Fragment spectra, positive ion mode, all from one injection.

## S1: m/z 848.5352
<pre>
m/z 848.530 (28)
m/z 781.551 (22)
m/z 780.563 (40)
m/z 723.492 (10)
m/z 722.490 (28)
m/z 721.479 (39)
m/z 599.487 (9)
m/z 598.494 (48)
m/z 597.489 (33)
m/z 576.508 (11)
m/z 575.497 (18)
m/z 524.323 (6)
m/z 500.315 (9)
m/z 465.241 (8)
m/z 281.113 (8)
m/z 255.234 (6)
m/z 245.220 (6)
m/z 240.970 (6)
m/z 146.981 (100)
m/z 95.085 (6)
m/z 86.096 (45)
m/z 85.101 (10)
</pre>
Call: By mass alone: 86.096 C5H12N+, 85.101 C6H13+. Possible markers: 86.096 (leucine or isoleucine immonium). RT = 977 s

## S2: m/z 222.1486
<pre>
m/z 209.015 (9)
m/z 207.029 (8)
m/z 190.999 (8)
m/z 163.148 (8) C12H19+ (loss of CHNO2)
m/z 163.108 (6)
m/z 163.045 (8)
m/z 147.113 (4)
m/z 139.070 (7)
m/z 130.105 (5)
m/z 130.086 (23) C6H12NO2+ (loss of C7H8)
m/z 129.100 (8)
m/z 122.090 (8)
m/z 121.101 (6) C9H13+ (loss of C4H7NO2)
m/z 121.029 (7)
m/z 119.086 (9) C9H11+ (loss of C4H9NO2)
m/z 106.065 (7) C7H8N+ (loss of C6H12O2)
m/z 92.079 (13)
m/z 92.057 (17)
m/z 91.055 (100) C7H7+ (loss of C6H13NO2)
m/z 86.059 (8) C4H8NO+ (loss of C9H12O)
m/z 65.043 (15)
m/z 59.049 (6) C3H7O+ (loss of C10H13NO)
</pre>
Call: Ion formula probably C13H20NO2+. Estimated probability 0.79. RT = 998 s

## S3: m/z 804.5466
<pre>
m/z 804.555 (42) C44H80NNaO8P+ precursor
m/z 746.479 (4)
m/z 745.498 (5)
m/z 745.470 (4) C41H71NaO8P+ (loss of C3H9N)
m/z 622.488 (12) C35H70NNaO4P+ (loss of C9H10O4)
m/z 621.482 (17)
m/z 600.509 (10)
m/z 599.506 (17)
m/z 465.235 (9)
m/z 263.230 (4)
m/z 190.168 (5)
m/z 163.152 (4)
m/z 153.127 (5) C10H17O+
m/z 147.984 (12)
m/z 146.981 (100) C2H5NaO4P+
m/z 137.131 (5)
m/z 135.115 (6)
m/z 125.000 (4)
m/z 97.099 (4)
m/z 86.096 (21) C5H12N+
m/z 83.083 (4)
m/z 81.067 (5)
</pre>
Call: Likely formula C44H80NO8P ([M+Na]+, ion C44H80NNaO8P+). Class: Glycerophospholipids. This scan alone may not settle the call. Estimated probability 0.93. RT = 951 s

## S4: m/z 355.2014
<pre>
m/z 355.202 (20) C21H27N2O3+ precursor
m/z 294.183 (5) C20H24NO+ (loss of CH3NO2)
m/z 263.140 (17) C14H19N2O3+ (loss of C7H8)
m/z 248.146 (5)
m/z 224.213 (6)
m/z 173.073 (4)
m/z 160.072 (5)
m/z 146.060 (6) C9H8NO+
m/z 142.063 (5) C10H8N+
m/z 121.103 (4)
m/z 95.091 (7)
m/z 92.058 (9)
m/z 91.054 (60) C7H7+
m/z 87.042 (5)
m/z 86.096 (100) C5H12N+
m/z 86.067 (4)
m/z 81.068 (6)
m/z 69.068 (5)
m/z 67.054 (5) C5H7+
m/z 59.060 (5) C2H7N2+
m/z 57.071 (9) C4H9+
m/z 45.033 (4) C2H5O+
</pre>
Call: Ion formula probably C21H27N2O3+. This scan alone may not settle the call. Estimated probability 0.77. RT = 998 s

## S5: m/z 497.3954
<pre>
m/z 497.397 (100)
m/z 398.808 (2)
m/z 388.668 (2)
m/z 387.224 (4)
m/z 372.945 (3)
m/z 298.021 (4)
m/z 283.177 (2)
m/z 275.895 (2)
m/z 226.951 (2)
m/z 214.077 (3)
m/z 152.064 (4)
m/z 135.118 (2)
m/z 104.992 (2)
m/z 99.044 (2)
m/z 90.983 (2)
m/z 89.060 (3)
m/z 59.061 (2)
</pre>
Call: Ion formula C31H54NaO3+; adduct and structure open. This ion alone may not settle the call. RT = 1020 s

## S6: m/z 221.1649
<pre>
m/z 207.037 (8)
m/z 178.134 (5)
m/z 178.089 (6)
m/z 169.032 (5)
m/z 158.094 (5)
m/z 149.017 (7)
m/z 130.086 (14)
m/z 129.120 (7)
m/z 129.099 (9)
m/z 129.068 (8) C10H9+ (loss of C3H12N2O)
m/z 93.090 (9)
m/z 92.056 (14)
m/z 91.054 (100) C7H7+ (loss of C6H14N2O)
m/z 84.082 (8) C5H10N+ (loss of C8H11NO)
m/z 65.052 (7)
m/z 65.039 (12) C5H5+ (loss of C8H16N2O)
</pre>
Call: Ion formula C13H21N2O+; adduct and structure open. This scan alone may not settle the call. Estimated probability 0.97. RT = 982 s

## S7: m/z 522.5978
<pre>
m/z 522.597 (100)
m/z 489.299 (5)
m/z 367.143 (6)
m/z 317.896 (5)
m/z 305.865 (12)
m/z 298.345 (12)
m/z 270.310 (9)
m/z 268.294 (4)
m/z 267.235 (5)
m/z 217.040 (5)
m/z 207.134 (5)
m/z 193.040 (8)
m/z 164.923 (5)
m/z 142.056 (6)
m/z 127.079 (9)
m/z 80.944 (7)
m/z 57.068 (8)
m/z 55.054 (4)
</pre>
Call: Ion formula C36H76N+; adduct and structure open. This scan alone may not settle the call. RT = 937 s

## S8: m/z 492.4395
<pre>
m/z 420.390 (3)
m/z 419.349 (14) C27H47O3+ (loss of C4H11N)
m/z 207.126 (4)
m/z 205.125 (3)
m/z 192.149 (3)
m/z 183.212 (3)
m/z 170.804 (3)
m/z 167.070 (30) C9H11O3+
m/z 164.115 (3)
m/z 163.112 (20) C11H15O+
m/z 150.063 (12)
m/z 149.091 (4)
m/z 149.060 (70) C9H9O2+
m/z 141.163 (5) C10H21+
m/z 122.070 (2)
m/z 121.064 (5) C8H9O+
m/z 108.053 (5)
m/z 107.049 (100) C7H7O+
m/z 99.114 (4)
m/z 85.102 (4) C6H13+
m/z 59.061 (7)
m/z 57.070 (17) C4H9+
</pre>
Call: [M+NH4]+ of C31H54O3; a weak lead is octadecyl 3-(3-tert-butyl-4-hydroxyphenyl)propanoate, CCCCCCCCCCCCCCCCCCOC(=O)CCc1ccc(O)c(C(C)(C)C)c1 or something close to it. Class: Fatty Acyls. Estimated probability 0.67. RT = 1022 s.
Ranked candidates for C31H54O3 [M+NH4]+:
  octadecyl 3-(3-tert-butyl-4-hydroxyphenyl)propanoate, CCCCCCCCCCCCCCCCCCOC(=O)CCc1ccc(O)c(C(C)(C)C)c1, p=67%
  tetradecyl 3-(3,5-ditert-butyl-4-hydroxyphenyl)propanoate, CCCCCCCCCCCCCCOC(=O)CCc1cc(C(C)(C)C)c(O)c(C(C)(C)C)c1, p=4%
  not listed, p=29%

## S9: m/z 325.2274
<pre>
m/z 325.229 (22) C21H29N2O+ precursor
m/z 309.255 (8)
m/z 236.094 (10)
m/z 234.165 (20)
m/z 233.815 (9)
m/z 233.167 (30)
m/z 162.093 (8)
m/z 123.118 (11)
m/z 117.006 (7)
m/z 98.986 (48)
m/z 96.081 (14) C6H10N+
m/z 92.058 (23)
m/z 91.054 (100) C7H7+ benzyl/tropylium
m/z 87.099 (10)
m/z 86.115 (11)
m/z 86.096 (87) C5H12N+
m/z 85.077 (9)
m/z 84.080 (39) C5H10N+
m/z 80.975 (8)
m/z 80.949 (11)
m/z 71.085 (10) C5H11+
m/z 57.033 (9) C3H5O+
</pre>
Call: [M]+ of C21H29N2O, probably Denatonium, CC[N+](CC)(CC(=O)Nc1c(C)cccc1C)Cc1ccccc1. Estimated probability 0.86. RT = 901 s.
Ranked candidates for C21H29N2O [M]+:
  Denatonium, CC[N+](CC)(CC(=O)Nc1c(C)cccc1C)Cc1ccccc1, p=86%
  not listed, p=14%

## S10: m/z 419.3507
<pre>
m/z 216.922 (5)
m/z 196.977 (5)
m/z 166.084 (3)
m/z 158.965 (6)
m/z 151.031 (7)
m/z 149.059 (38) C9H9O2+
m/z 149.023 (4)
m/z 134.994 (5)
m/z 133.987 (3)
m/z 127.152 (3)
m/z 121.100 (3)
m/z 121.064 (10) C8H9O+
m/z 113.132 (4) C8H17+
m/z 108.054 (9)
m/z 107.049 (100) C7H7O+
m/z 105.072 (4)
m/z 99.117 (5) C7H15+
m/z 93.069 (4)
m/z 85.103 (11)
m/z 85.066 (6)
m/z 71.085 (14) C5H11+
m/z 57.069 (19) C4H9+
</pre>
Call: Likely formula C27H46O3 ([M+H]+, ion C27H47O3+). Estimated probability 0.95. RT = 1017 s.
Ranked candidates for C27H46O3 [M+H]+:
  octadecyl 3-(4-hydroxyphenyl)propanoate, CCCCCCCCCCCCCCCCCCOC(=O)CCc1ccc(O)cc1, p=29%
  not listed, p=71%

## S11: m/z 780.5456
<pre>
m/z 780.555 (32) C42H80NNaO8P+ precursor
m/z 721.470 (6) C39H71NaO8P+ (loss of C3H9N)
m/z 598.478 (4)
m/z 597.488 (16) C39H65O4+ (loss of C3H15NNaO4P)
m/z 576.511 (9)
m/z 575.504 (18)
m/z 465.238 (9) C23H39NaO6P+
m/z 464.162 (4)
m/z 359.858 (4)
m/z 308.946 (5)
m/z 263.241 (4)
m/z 184.072 (23)
m/z 184.022 (6) C5H7NNaO5+
m/z 164.991 (4)
m/z 147.983 (4)
m/z 146.981 (100) C2H5NaO4P+
m/z 124.999 (6)
m/z 123.117 (7) C9H15+
m/z 121.100 (4)
m/z 111.116 (4)
m/z 86.096 (18) C5H12N+
m/z 81.069 (4)
</pre>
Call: Tentatively the lipid PC 34:2 (C42H80NO8P, [M+Na]+). Estimated probability 0.56. RT = 971 s

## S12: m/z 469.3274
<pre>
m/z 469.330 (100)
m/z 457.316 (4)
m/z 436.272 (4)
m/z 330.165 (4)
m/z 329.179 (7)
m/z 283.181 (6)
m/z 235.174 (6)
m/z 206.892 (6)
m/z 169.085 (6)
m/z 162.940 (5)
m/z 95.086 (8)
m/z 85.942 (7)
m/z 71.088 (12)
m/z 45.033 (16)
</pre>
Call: Ion formula C28H46NaO4+; adduct and structure open. This ion alone may not settle the call. RT = 954 s

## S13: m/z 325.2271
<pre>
m/z 234.176 (9)
m/z 233.164 (19) C14H21N2O+ (loss of C7H8)
m/z 174.988 (8)
m/z 153.070 (14) C12H9+ (loss of C9H20N2O)
m/z 127.074 (9)
m/z 123.080 (8) C8H11O+
m/z 116.999 (6)
m/z 115.077 (10)
m/z 112.072 (7)
m/z 109.063 (8) C7H9O+
m/z 98.984 (56)
m/z 92.057 (10)
m/z 91.054 (76) C7H7+
m/z 87.094 (8)
m/z 86.096 (100) C5H12N+
m/z 85.068 (15)
m/z 84.082 (16)
m/z 82.074 (7)
m/z 81.036 (7)
m/z 80.973 (19)
m/z 58.066 (7)
m/z 57.078 (12)
</pre>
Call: Ion formula C21H29N2O+; adduct and structure open. This scan alone may not settle the call. Estimated probability 0.95. RT = 989 s

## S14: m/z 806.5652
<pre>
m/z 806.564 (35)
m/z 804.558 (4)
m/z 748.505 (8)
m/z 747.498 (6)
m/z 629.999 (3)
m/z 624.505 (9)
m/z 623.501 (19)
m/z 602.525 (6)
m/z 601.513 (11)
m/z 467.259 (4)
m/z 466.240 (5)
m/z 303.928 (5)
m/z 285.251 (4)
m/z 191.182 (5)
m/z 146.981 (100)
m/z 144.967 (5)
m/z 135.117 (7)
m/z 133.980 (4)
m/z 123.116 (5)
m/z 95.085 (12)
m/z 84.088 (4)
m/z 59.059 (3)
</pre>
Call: Ion formula C46H81NO8P+; adduct and structure open. RT = 982 s

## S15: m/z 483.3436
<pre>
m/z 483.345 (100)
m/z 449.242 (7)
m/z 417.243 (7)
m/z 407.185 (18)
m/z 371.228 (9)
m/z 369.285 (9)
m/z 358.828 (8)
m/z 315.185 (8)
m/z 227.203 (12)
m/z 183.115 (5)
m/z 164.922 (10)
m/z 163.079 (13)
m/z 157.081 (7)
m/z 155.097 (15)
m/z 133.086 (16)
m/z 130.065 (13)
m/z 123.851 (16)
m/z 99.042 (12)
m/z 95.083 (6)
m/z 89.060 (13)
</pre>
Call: Ion formula C29H48NaO4+; adduct and structure open. This ion alone may not settle the call. RT = 953 s

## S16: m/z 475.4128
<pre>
m/z 419.348 (9) C27H47O3+ (loss of C4H8)
m/z 340.276 (4)
m/z 291.173 (5)
m/z 255.232 (7) C16H31O2+
m/z 205.121 (5) C13H17O2+
m/z 195.064 (5)
m/z 168.072 (7)
m/z 167.070 (28) C9H11O3+
m/z 164.117 (4)
m/z 163.131 (4) C8H19O3+
m/z 163.112 (20) C11H15O+
m/z 150.064 (10)
m/z 149.060 (66) C9H9O2+
m/z 147.080 (8) C10H11O+
m/z 147.029 (6)
m/z 133.085 (6)
m/z 108.064 (4)
m/z 107.048 (100) C7H7O+
m/z 91.052 (4)
m/z 76.093 (5)
m/z 71.087 (9)
m/z 57.069 (7) C4H9+
</pre>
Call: [M+H]+ of C31H54O3; a weak lead is octadecyl 3-(3-tert-butyl-4-hydroxyphenyl)propanoate, CCCCCCCCCCCCCCCCCCOC(=O)CCc1ccc(O)c(C(C)(C)C)c1 or something close to it. Estimated probability 0.52. RT = 1020 s.
Ranked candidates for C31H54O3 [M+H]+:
  octadecyl 3-(3-tert-butyl-4-hydroxyphenyl)propanoate, CCCCCCCCCCCCCCCCCCOC(=O)CCc1ccc(O)c(C(C)(C)C)c1, p=40%
  tetradecyl 3-(3,5-ditert-butyl-4-hydroxyphenyl)propanoate, CCCCCCCCCCCCCCOC(=O)CCc1cc(C(C)(C)C)c(O)c(C(C)(C)C)c1, p=4%
  not listed, p=56%

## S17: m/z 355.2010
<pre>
m/z 355.201 (31) C21H27N2O3+ precursor
m/z 264.142 (14)
m/z 263.141 (29) C19H19O+ (loss of C2H8N2O2)
m/z 248.145 (7)
m/z 247.143 (12) C14H19N2O2+ (loss of C7H8O)
m/z 245.159 (7)
m/z 245.126 (6) C14H17N2O2+ (loss of C7H10O)
m/z 220.931 (8)
m/z 218.923 (6)
m/z 181.094 (9)
m/z 178.086 (6) C10H12NO2+ (loss of C11H15NO)
m/z 177.161 (7)
m/z 171.059 (6)
m/z 167.089 (6)
m/z 113.058 (8) C6H9O2+
m/z 91.054 (92) C7H7+
m/z 91.031 (7)
m/z 87.099 (7)
m/z 86.096 (100) C5H12N+
m/z 85.027 (8) C4H5O2+
m/z 69.072 (9)
m/z 57.069 (7) C4H9+
</pre>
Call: Ion formula C21H27N2O3+; adduct and structure open. This scan alone may not settle the call. Estimated probability 0.92. RT = 948 s

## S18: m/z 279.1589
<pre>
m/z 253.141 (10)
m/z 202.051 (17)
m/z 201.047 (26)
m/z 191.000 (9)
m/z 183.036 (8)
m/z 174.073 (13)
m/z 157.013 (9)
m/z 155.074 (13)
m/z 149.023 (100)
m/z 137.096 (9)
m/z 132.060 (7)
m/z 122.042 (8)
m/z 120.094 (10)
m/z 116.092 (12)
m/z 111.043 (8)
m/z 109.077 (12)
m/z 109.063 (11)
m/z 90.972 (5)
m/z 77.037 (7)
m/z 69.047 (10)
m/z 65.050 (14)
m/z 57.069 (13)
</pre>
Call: Likely formula C16H22O4 ([M+H]+, ion C16H23O4+). RT = 918 s

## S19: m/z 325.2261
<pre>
m/z 325.227 (5) C21H29N2O+ precursor
m/z 307.264 (6)
m/z 234.166 (8)
m/z 233.163 (45) C14H21N2O+ (loss of C7H8)
m/z 220.040 (5)
m/z 209.189 (8) C14H25O+ (loss of C7H4N2)
m/z 201.128 (8) C14H17O+ (loss of C7H12N2)
m/z 194.110 (8)
m/z 181.104 (10)
m/z 180.110 (6)
m/z 151.075 (7)
m/z 147.021 (11)
m/z 139.002 (14)
m/z 135.044 (9)
m/z 98.983 (50)
m/z 92.060 (12)
m/z 91.055 (100) C7H7+ benzyl/tropylium
m/z 88.075 (9) C4H10NO+
m/z 86.097 (61) C5H12N+
m/z 57.069 (8) C4H9+
m/z 56.050 (12) C3H6N+
m/z 45.038 (9)
</pre>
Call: [M]+ of C21H29N2O, probably Denatonium, CC[N+](CC)(CC(=O)Nc1c(C)cccc1C)Cc1ccccc1. Estimated probability 0.86. RT = 940 s.
Ranked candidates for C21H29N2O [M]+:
  Denatonium, CC[N+](CC)(CC(=O)Nc1c(C)cccc1C)Cc1ccccc1, p=86%
  not listed, p=14%

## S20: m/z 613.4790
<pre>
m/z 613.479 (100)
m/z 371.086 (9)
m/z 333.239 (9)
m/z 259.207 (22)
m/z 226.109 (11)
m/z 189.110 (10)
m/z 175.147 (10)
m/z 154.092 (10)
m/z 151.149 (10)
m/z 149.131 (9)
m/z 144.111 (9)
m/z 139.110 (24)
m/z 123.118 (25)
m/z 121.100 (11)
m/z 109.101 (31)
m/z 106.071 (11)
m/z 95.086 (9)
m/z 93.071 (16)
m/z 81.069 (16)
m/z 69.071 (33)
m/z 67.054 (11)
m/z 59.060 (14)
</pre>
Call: Ion formula probably C39H65O5+. RT = 913 s

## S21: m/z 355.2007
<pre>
m/z 355.205 (19)
m/z 334.085 (4)
m/z 319.264 (6)
m/z 301.175 (4)
m/z 296.027 (5)
m/z 263.140 (8) C19H19O+ (loss of C2H8N2O2)
m/z 247.146 (8) C19H19+ (loss of C2H8N2O3)
m/z 205.043 (4)
m/z 178.086 (6) C10H12NO2+ (loss of C11H15NO)
m/z 160.077 (4)
m/z 148.114 (5)
m/z 129.054 (4)
m/z 126.973 (5)
m/z 115.041 (4)
m/z 113.058 (4)
m/z 112.073 (10)
m/z 92.058 (4)
m/z 91.055 (46) C7H7+
m/z 86.097 (100) C5H12N+
m/z 84.080 (15) C5H10N+
m/z 77.005 (5)
m/z 61.013 (4)
</pre>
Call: Ion formula probably C21H27N2O3+. This scan alone may not settle the call. Estimated probability 0.79. RT = 921 s

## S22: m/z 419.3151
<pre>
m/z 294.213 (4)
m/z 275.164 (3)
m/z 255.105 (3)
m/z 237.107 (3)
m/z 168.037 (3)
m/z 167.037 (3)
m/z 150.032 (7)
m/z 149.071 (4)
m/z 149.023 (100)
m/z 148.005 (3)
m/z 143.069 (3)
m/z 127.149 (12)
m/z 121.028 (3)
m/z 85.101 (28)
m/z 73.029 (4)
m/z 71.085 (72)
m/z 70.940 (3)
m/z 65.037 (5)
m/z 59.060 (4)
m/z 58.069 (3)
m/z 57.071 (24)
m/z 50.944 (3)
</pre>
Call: Formula candidates: C26H43O4+ (score 0.73, explains 59%). Assuming C26H43O4+: assigned ions: 149.023 C8H5O3+, 85.101 C6H13+, 71.085 C5H11+, 57.071 C4H9+. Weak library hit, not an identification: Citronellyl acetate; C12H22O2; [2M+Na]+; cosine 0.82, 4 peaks. RT = 903 s

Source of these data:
Sample origin: Nepenthes x ventrata
Acquired on: Bruker Daltonics maXis series
Extract: non-polar (MTBE)
Material: pitcher tissue
Method: diluted 1:10 injection, positive mode
Treatment: untreated (no prey)
Time: 72 h
Study: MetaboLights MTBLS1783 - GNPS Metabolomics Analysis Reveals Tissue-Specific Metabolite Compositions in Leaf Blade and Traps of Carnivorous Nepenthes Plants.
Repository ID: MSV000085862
